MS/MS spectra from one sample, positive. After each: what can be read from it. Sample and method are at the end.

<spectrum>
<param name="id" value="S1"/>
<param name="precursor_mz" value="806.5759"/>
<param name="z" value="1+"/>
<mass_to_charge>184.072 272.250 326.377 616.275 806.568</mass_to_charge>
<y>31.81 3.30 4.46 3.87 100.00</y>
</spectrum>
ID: Ion formula C46H81NO8P+; adduct and structure open. This scan alone may not settle the call. Observed at 562 s.

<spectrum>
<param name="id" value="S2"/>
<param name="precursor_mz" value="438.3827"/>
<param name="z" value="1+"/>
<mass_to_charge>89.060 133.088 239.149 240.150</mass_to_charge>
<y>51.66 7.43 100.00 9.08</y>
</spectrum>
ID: Tentative composition C23H52NO6+. (p = 0.83). Observed at 529 s.
Peak formulas, by exact mass: 239.149 C10H23O6+ (loss of C13H29N)
Chance of each structure for C23H48O6 [M+NH4]+: 0.10 2-[2-[2-[2-(2-tridecoxyethoxy)ethoxy]ethoxy]ethoxy]ethanol, CCCCCCCCCCCCCOCCOCCOCCOCCOCCO | 0.90 not listed

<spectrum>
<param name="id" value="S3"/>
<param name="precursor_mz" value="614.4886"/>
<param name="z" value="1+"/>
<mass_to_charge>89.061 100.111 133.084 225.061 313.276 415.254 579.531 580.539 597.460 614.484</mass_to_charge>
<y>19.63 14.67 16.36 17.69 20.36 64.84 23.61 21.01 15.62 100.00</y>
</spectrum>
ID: Tentative composition C31H68NO10+. Observed at 537 s.

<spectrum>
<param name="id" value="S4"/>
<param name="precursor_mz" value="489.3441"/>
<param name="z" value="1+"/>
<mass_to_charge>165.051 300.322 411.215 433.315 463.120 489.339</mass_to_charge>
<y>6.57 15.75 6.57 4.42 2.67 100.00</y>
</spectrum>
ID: Tentative composition C24H50NaO8+. Another ion of the same compound would help confirm this. Observed at 577 s.

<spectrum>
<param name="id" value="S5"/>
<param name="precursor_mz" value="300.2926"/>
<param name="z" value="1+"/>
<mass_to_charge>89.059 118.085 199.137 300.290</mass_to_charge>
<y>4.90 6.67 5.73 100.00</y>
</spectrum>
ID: Likely formula C18H37NO2 ([M+H]+, ion C18H38NO2+). (p = 0.84). Observed at 535 s.
Peak formulas, by exact mass: 118.085 C5H12NO2+ (loss of C13H26) | 300.290 precursor
Chance of each structure for C18H37NO2 [M+H]+: 0.28 tridecyl 5-aminopentanoate, CCCCCCCCCCCCCOC(=O)CCCCN | 0.72 not listed

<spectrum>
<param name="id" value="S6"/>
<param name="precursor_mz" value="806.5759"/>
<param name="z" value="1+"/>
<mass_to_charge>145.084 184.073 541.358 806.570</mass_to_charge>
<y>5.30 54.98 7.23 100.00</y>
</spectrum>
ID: Likely formula C46H80NO8P ([M+H]+, ion C46H81NO8P+). Likely class: Glycerophospholipids. (p = 0.91). Observed at 579 s.
Peak formulas, by exact mass: 184.073 C5H15NO4P+ | 806.570 precursor

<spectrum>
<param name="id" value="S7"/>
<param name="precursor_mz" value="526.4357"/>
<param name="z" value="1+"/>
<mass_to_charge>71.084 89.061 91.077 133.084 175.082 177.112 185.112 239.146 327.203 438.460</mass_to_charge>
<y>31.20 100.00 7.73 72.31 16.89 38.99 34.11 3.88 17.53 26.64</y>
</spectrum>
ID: Ion formula C27H60NO8+; adduct and structure open. This scan alone may not settle the call. Some main peaks are unassigned, so the spectrum may be mixed. Observed at 555 s.

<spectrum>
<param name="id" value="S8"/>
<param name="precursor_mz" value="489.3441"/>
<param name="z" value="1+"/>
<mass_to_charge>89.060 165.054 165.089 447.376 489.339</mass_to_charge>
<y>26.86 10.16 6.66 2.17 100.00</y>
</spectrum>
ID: Likely formula C24H50O8 ([M+Na]+, ion C24H50NaO8+). Likely class: Organooxygen compounds. Another ion of the same compound would help confirm this. (p = 0.86). Observed at 561 s.
Peak formulas, by exact mass: 89.060 C4H9O2+ | 165.054 C9H9O3+ | 489.339 precursor

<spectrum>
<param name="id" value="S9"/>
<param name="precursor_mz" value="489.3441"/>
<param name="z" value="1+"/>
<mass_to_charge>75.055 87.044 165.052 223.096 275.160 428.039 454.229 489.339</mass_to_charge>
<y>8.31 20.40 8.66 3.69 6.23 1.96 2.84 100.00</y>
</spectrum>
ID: Likely formula C24H50O8 ([M+Na]+, ion C24H50NaO8+). Likely class: Organooxygen compounds. Another ion of the same compound would help confirm this. (p = 0.80). Observed at 561 s.
Peak formulas, by exact mass: 87.044 C4H7O2+ | 489.339 precursor

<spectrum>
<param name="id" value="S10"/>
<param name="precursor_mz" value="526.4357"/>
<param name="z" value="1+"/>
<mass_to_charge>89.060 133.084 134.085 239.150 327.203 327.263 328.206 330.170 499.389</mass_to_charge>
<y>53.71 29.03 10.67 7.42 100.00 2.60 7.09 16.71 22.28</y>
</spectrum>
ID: Likely formula C27H56O8 ([M+NH4]+, ion C27H60NO8+). This scan alone may not settle the call. (p = 0.80). Observed at 540 s.
Peak formulas, by exact mass: 239.150 C10H23O6+ | 327.203 C14H31O8+ (loss of C13H29N)
Chance of each structure for C27H56O8 [M+NH4]+: 0.21 CCCCCCCCCCCCCOCCOCCOCCOCCOCCOCCOCCO | 0.05 CCCCCCCCCCCC(C)OCCOCCOCCOCCOCCOCCOCCO (in silico) | 0.74 not listed

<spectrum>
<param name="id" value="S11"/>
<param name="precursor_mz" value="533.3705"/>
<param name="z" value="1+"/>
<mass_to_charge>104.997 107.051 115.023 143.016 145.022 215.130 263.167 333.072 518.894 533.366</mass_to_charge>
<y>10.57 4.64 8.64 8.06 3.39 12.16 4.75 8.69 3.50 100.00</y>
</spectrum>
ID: Tentative composition C26H54NaO9+. Another ion of the same compound would help confirm this. Observed at 543 s.

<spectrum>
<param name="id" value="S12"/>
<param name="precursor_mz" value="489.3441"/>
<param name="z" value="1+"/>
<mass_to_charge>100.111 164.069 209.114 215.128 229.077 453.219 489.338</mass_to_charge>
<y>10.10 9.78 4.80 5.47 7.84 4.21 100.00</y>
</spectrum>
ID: Tentative composition C24H50NaO8+. Another ion of the same compound would help confirm this. Observed at 527 s.

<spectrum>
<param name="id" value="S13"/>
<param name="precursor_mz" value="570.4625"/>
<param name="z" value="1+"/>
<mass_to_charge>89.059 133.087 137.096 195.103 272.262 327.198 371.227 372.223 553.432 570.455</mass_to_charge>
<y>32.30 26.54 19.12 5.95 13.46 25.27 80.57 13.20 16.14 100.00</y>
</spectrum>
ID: Likely formula C29H60O9 ([M+NH4]+, ion C29H64NO9+). (p = 0.90). Observed at 563 s.
Peak formulas, by exact mass: 89.059 C4H9O2+ | 133.087 C6H13O3+ | 137.096 C9H13O+ | 371.227 C16H35O9+ (loss of C13H29N) | 372.223 C15H34NO9+ (loss of C14H30) | 553.432 C29H61O9+ (loss of NH3) | 570.455 precursor
Chance of each structure for C29H60O9 [M+NH4]+: 0.23 CCCCCCCCCCCC(C)OCCOCCOCCOCCOCCOCCOCCOCCO | 0.06 CCCCCCCCCCCCCOCCOCCOCCOCCOCCOCCOCCOCCO | 0.03 CCCCCCC(CCCCCC)OCCOCCOCCOCCOCCOCCOCCOCCO (in silico) | 0.68 not listed

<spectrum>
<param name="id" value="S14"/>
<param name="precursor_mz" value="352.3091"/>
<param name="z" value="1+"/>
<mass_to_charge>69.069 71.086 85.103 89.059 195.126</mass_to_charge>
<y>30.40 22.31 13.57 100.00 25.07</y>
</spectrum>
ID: Likely formula C18H38O5 ([M+NH4]+, ion C18H42NO5+). Likely class: Organooxygen compounds. (p = 0.82). Observed at 544 s.
Peak formulas, by exact mass: 69.069 C5H9+ | 71.086 C5H11+
Chance of each structure for C18H38O5 [M+NH4]+: 0.47 2-[2-[2-(2-decoxyethoxy)ethoxy]ethoxy]ethanol, CCCCCCCCCCOCCOCCOCCOCCO | 0.53 not listed

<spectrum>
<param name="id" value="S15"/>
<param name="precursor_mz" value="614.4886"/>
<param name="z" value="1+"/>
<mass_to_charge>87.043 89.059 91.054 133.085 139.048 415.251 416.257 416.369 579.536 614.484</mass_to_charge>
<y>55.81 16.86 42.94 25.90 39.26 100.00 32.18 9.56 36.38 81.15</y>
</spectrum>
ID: Tentative composition C31H68NO10+. (p = 0.74). Observed at 552 s.
Peak formulas, by exact mass: 89.059 C4H9O2+ | 91.054 C7H7+ | 133.085 C6H13O3+ | 415.251 C18H39O10+ (loss of C13H29N) | 614.484 precursor

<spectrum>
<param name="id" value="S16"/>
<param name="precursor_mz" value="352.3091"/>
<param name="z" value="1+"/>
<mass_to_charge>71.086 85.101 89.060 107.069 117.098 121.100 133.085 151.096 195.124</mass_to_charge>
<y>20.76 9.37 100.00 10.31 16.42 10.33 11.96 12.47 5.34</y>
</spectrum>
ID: [M+NH4]+ of C18H38O5; a weak lead is 2-[2-[2-(2-decoxyethoxy)ethoxy]ethoxy]ethanol, CCCCCCCCCCOCCOCCOCCOCCO or something close to it. Likely class: Organooxygen compounds. (p = 0.52). Observed at 528 s.
Peak formulas, by exact mass: 71.086 C5H11+ | 85.101 C6H13+ | 121.100 C9H13+ | 151.096 C6H15O4+ | 195.124 C8H19O5+ (loss of C10H23N)
Chance of each structure for C18H38O5 [M+NH4]+: 0.34 2-[2-[2-(2-decoxyethoxy)ethoxy]ethoxy]ethanol, CCCCCCCCCCOCCOCCOCCOCCO | 0.08 2-[2-[2-[2-(8-methylnonoxy)ethoxy]ethoxy]ethoxy]ethanol, CC(C)CCCCCCCOCCOCCOCCOCCO | 0.58 not listed

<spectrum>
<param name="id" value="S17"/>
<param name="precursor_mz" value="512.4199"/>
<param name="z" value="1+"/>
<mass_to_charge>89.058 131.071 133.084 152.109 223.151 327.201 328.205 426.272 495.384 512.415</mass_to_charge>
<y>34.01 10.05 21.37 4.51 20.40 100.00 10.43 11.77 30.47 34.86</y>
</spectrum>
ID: Ion formula C26H58NO8+; adduct and structure open. This scan alone may not settle the call. Observed at 542 s.

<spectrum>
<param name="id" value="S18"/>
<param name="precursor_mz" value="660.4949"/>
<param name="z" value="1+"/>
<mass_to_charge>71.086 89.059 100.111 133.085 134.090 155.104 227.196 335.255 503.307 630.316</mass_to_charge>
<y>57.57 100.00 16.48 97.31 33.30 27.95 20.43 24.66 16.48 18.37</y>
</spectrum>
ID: Tentative composition C32H70NO12+. (p = 0.53). Observed at 556 s.
Peak formulas, by exact mass: 71.086 C5H11+ | 89.059 C4H9O2+ | 133.085 C6H13O3+ | 503.307 C22H47O12+ (loss of C10H23N)
Chance of each structure for C32H66O12 [M+NH4]+: 0.19 CCCCCCCCCCOCCOCCOCCOCCOCCOCCOCCOCCOCCOCCOCCO | 0.81 not listed

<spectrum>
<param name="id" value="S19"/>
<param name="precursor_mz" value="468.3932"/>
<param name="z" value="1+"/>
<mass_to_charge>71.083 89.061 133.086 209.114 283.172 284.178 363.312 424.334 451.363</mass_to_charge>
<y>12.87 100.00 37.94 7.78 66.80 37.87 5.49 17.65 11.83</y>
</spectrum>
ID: Tentative composition C24H54NO7+. The call may need more than this one scan. Observed at 567 s.

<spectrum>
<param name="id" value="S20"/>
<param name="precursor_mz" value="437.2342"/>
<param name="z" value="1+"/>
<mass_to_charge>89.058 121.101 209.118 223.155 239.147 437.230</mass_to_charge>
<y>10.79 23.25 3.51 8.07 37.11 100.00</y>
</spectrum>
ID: Tentative composition C27H33O5+. This scan alone may not settle the call. Observed at 548 s.

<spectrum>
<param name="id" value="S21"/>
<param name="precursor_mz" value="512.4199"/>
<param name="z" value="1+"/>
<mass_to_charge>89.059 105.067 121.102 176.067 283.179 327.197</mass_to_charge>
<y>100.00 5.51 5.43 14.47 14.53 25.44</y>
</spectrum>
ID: Likely formula C26H54O8 ([M+NH4]+, ion C26H58NO8+). Likely class: Organooxygen compounds. This scan alone may not settle the call. (p = 0.86). Observed at 542 s.
Peak formulas, by exact mass: 89.059 C4H9O2+ | 121.102 C9H13+
Chance of each structure for C26H54O8 [M+NH4]+: 0.47 Dodecylheptaglycol, CCCCCCCCCCCCOCCOCCOCCOCCOCCOCCOCCO | 0.53 not listed

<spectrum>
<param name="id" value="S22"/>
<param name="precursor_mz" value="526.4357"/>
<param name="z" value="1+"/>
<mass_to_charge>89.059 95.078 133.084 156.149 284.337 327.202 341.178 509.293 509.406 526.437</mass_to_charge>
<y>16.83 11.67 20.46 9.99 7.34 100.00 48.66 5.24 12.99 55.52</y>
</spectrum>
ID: Neutral losses: NH3 to 509.406. Small ions: 89.059 C4H9O2+. Often a marker: 89.059 (polyethylene glycol unit); isomers are possible. Observed at 525 s.

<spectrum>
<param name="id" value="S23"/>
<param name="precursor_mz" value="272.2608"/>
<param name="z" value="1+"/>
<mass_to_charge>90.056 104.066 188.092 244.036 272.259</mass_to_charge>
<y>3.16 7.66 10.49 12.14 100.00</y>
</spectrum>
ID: Likely formula C16H33NO2 ([M+H]+, ion C16H34NO2+). Observed at 531 s.

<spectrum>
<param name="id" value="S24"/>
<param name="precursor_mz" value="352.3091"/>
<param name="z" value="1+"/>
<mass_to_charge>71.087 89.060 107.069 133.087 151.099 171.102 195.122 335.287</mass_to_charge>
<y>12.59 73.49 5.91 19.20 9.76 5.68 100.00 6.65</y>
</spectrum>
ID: [M+NH4]+ of C18H38O5; a weak lead is 2-[2-[2-(2-decoxyethoxy)ethoxy]ethoxy]ethanol, CCCCCCCCCCOCCOCCOCCOCCO or something close to it. Likely class: Organooxygen compounds. (p = 0.50). Observed at 544 s.
Peak formulas, by exact mass: 171.102 C9H15O3+ (loss of C9H27NO2) | 195.122 C8H19O5+ (loss of C10H23N)
Chance of each structure for C18H38O5 [M+NH4]+: 0.28 2-[2-[2-(2-decoxyethoxy)ethoxy]ethoxy]ethanol, CCCCCCCCCCOCCOCCOCCOCCO | 0.06 2-[2-[2-[2-(2-methylnonoxy)ethoxy]ethoxy]ethoxy]ethanol, CCCCCCCC(C)COCCOCCOCCOCCO | 0.06 2-[2-[2-[2-(8-methylnonoxy)ethoxy]ethoxy]ethoxy]ethanol, CC(C)CCCCCCCOCCOCCOCCOCCO | 0.04 2-[2-[2-[2-(2-propylheptoxy)ethoxy]ethoxy]ethoxy]ethanol, CCCCCC(CCC)COCCOCCOCCOCCO | 0.56 not listed

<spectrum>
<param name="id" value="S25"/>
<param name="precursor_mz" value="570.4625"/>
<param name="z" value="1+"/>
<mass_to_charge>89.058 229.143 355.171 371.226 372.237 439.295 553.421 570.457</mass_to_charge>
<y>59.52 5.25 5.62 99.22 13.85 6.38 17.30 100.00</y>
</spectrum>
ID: Likely formula C29H60O9 ([M+NH4]+, ion C29H64NO9+). Likely class: Organooxygen compounds. This scan alone may not settle the call. (p = 0.89). Observed at 531 s.
Peak formulas, by exact mass: 229.143 C12H21O4+ | 371.226 C16H35O9+ (loss of C13H29N) | 570.457 precursor
Chance of each structure for C29H60O9 [M+NH4]+: 0.21 CCCCCCCCCCCC(C)OCCOCCOCCOCCOCCOCCOCCOCCO | 0.11 CCCCCCCCCCCCCOCCOCCOCCOCCOCCOCCOCCOCCO | 0.03 CCCCCCCCCCC(CC)OCCOCCOCCOCCOCCOCCOCCOCCO (in silico) | 0.03 CCCCCCC(CCCCCC)OCCOCCOCCOCCOCCOCCOCCOCCO (in silico) | 0.62 not listed

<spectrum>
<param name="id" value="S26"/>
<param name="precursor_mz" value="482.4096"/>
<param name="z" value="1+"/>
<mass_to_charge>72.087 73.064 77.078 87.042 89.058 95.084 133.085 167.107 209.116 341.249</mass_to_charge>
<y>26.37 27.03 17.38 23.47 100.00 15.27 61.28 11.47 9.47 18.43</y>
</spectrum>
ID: Ion formula C25H56NO7+; adduct and structure open. This scan alone may not settle the call. Some main peaks are unassigned, so the spectrum may be mixed. Observed at 543 s.

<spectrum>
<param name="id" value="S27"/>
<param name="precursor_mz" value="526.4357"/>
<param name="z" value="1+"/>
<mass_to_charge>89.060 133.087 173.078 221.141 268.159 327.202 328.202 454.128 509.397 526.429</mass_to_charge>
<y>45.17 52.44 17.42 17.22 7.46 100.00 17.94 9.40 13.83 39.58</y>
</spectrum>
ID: Likely formula C27H56O8 ([M+NH4]+, ion C27H60NO8+). This scan alone may not settle the call. (p = 0.86). Observed at 555 s.
Peak formulas, by exact mass: 327.202 C14H31O8+ (loss of C13H29N) | 526.429 precursor
Chance of each structure for C27H56O8 [M+NH4]+: 0.10 CCCCCCCCCCCCCOCCOCCOCCOCCOCCOCCOCCO | 0.09 CCCCCCCCCCCC(C)OCCOCCOCCOCCOCCOCCOCCO (in silico) | 0.04 CC(C)CCCCCCCCCCOCCOCCOCCOCCOCCOCCOCCO | 0.04 CCCCC(CCCC)(CCCC)OCCOCCOCCOCCOCCOCCOCCO | 0.73 not listed

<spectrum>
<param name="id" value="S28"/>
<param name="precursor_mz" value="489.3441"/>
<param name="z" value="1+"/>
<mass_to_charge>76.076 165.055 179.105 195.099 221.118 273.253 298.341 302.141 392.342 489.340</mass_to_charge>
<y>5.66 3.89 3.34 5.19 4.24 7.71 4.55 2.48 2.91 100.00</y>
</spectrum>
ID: Ion formula C24H50NaO8+; adduct and structure open. Another ion of the same compound would help confirm this. Observed at 544 s.

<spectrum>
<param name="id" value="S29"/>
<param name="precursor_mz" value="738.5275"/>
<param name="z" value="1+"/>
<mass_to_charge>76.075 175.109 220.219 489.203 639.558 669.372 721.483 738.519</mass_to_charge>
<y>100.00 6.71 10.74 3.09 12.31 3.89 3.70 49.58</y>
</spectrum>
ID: Tentative composition C50H69NNaO2+. This scan alone may not settle the call. (p = 0.79). Observed at 532 s.
Peak formulas, by exact mass: 76.075 C3H10NO+ | 175.109 C10H16NaO+ | 738.519 precursor

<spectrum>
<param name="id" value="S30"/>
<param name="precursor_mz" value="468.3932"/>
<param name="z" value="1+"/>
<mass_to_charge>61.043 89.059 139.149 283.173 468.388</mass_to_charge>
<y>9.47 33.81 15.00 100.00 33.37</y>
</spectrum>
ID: Tentative composition C24H54NO7+. Likely class: Organooxygen compounds. (p = 0.72). Observed at 534 s.
Peak formulas, by exact mass: 139.149 C10H19+ | 283.173 C12H27O7+ (loss of C12H27N) | 468.388 precursor
Chance of each structure for C24H50O7 [M+NH4]+: 0.37 Hexaethylene glycol monododecyl ether, CCCCCCCCCCCCOCCOCCOCCOCCOCCOCCO | 0.63 not listed

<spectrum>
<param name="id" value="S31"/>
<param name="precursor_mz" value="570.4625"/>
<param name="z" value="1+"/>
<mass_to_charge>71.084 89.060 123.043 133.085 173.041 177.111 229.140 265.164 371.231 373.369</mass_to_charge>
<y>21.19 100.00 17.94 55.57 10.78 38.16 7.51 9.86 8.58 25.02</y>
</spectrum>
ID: Tentative composition C29H64NO9+. The call may need more than this one scan. (p = 0.82). Observed at 531 s.
Peak formulas, by exact mass: 89.060 C4H9O2+ | 177.111 C8H17O4+ | 265.164 C12H25O6+ | 373.369 C23H49O3+ (loss of C6H15NO6)
Chance of each structure for C29H60O9 [M+NH4]+: 0.15 CCCCCCCCCCCCCOCCOCCOCCOCCOCCOCCOCCOCCO | 0.85 not listed

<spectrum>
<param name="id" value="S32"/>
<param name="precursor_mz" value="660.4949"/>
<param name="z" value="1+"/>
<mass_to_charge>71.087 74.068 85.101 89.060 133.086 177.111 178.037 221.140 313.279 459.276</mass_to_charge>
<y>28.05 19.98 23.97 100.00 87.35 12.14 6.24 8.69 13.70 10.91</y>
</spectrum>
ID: [M+NH4]+ of C32H66O12; a weak lead is CCCCCCCCCCOCCOCCOCCOCCOCCOCCOCCOCCOCCOCCOCCO or something close to it. Likely class: Organooxygen compounds. (p = 0.52). Observed at 540 s.
Peak formulas, by exact mass: 85.101 C6H13+ | 89.060 C4H9O2+ | 133.086 C6H13O3+ | 177.111 C8H17O4+
Chance of each structure for C32H66O12 [M+NH4]+: 0.35 CCCCCCCCCCOCCOCCOCCOCCOCCOCCOCCOCCOCCOCCOCCO | 0.65 not listed

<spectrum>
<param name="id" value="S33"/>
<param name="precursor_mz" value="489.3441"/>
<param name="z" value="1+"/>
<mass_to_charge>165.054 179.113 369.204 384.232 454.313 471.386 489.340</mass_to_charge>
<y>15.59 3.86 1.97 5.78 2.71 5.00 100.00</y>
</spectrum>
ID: Tentative composition C24H50NaO8+. Another ion of the same compound would help confirm this. Observed at 528 s.

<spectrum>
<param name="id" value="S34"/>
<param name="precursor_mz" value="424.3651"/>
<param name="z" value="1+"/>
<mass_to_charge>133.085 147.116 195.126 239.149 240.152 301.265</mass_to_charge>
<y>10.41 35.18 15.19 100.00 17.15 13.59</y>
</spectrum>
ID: Likely Laureth-5, CCCCCCCCCCCCOCCOCCOCCOCCOCCO or a close isomer (C22H46O6, [M+NH4]+). Likely class: Organooxygen compounds. (p = 0.71). Observed at 577 s.
Peak formulas, by exact mass: 147.116 C11H15+ | 239.149 C10H23O6+ (loss of C12H27N)
Chance of each structure for C22H46O6 [M+NH4]+: 0.40 Laureth-5, CCCCCCCCCCCCOCCOCCOCCOCCOCCO | 0.19 CCCCCCCCCCC(C)OCCOCCOCCOCCOCCO | 0.41 not listed

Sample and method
Acquired on: 6560 Q-TOF LC/MS
Study design: Untargeted LC-HRMS lipidomics platform applied to zebrafish liver tissue.
Sample: run type: pooled QC
Title: Lipidomics of zebrafish liver tissues
Accession: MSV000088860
